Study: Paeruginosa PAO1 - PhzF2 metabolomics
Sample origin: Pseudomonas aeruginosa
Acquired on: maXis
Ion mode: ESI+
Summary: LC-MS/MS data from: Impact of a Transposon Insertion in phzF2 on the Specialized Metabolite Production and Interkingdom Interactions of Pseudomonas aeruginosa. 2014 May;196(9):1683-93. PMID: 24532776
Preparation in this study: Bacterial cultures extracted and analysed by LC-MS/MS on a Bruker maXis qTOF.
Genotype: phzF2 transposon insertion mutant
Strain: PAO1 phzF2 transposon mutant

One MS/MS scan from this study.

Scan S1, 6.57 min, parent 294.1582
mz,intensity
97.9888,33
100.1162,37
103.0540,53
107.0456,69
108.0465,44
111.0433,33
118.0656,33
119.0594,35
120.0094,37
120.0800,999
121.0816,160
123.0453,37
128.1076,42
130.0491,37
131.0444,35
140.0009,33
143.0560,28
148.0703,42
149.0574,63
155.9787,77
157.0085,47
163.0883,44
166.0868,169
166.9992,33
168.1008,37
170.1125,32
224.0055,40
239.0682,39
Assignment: No confident match or formula.
